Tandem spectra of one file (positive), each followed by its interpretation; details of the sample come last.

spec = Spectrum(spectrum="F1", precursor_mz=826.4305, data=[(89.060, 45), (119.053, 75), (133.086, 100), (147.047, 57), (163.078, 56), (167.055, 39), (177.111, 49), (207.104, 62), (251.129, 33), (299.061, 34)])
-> Small ions: 89.060 C4H9O2+. Formula: undetermined. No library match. Observed at 8.6 min.

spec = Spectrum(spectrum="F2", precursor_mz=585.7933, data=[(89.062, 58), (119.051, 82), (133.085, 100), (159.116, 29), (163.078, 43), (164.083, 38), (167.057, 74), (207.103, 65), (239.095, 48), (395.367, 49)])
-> Small ions: 159.116 C12H15+. Formula: undetermined. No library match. Observed at 8.7 min.

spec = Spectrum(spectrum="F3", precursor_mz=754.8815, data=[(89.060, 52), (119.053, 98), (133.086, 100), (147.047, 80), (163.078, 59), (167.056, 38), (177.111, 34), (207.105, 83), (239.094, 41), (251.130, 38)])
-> Small ions: 89.060 C4H9O2+. Formula: undetermined. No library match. Observed at 9.1 min.

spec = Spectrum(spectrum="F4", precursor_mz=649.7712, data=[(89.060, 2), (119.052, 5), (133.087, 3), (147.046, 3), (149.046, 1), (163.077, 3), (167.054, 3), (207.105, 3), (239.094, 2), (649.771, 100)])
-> Small ions: 89.060 C4H9O2+. Formula: undetermined. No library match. Observed at 9.1 min.

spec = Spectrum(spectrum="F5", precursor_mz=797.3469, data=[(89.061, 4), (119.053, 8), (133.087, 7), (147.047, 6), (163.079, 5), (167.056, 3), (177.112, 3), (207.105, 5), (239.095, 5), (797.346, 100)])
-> Formula: undetermined. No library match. Observed at 9.5 min.

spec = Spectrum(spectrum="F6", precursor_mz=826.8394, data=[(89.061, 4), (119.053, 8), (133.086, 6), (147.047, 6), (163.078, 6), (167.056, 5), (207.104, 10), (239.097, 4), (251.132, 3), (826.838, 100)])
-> Small ions: 89.061 C4H9O2+. Formula: undetermined. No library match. Observed at 9.5 min.

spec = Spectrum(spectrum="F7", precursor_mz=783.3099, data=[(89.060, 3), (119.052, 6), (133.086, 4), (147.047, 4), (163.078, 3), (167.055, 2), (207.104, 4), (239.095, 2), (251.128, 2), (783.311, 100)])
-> Small ions: 89.060 C4H9O2+. Formula: undetermined. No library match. Observed at 9.6 min.

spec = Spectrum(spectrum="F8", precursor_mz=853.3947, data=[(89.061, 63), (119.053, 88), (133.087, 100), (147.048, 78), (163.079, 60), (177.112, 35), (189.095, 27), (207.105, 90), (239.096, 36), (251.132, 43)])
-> Formula: undetermined. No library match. Observed at 9.9 min.

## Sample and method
Organism or sample type: Homo sapiens
MS platform: maXis
Preparation in this study: Skin sampled with 50% ethanol-soaked cotton swabs, extracted with 100% methanol, internal standards sulfamethizole and sulfachloropyridazine; reverse-phase C18 LC-MS, ESI positive, maXis Impact HD.
Study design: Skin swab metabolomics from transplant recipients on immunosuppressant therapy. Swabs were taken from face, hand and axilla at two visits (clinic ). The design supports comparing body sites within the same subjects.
Treatment: immunosuppressant therapy after organ transplant
Side: Left
Clinical group: transplant recipients, chronic illness
Method: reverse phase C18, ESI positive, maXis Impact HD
Material: hand skin swab
Extract: methanol 100%
Time: clinic visit
Title: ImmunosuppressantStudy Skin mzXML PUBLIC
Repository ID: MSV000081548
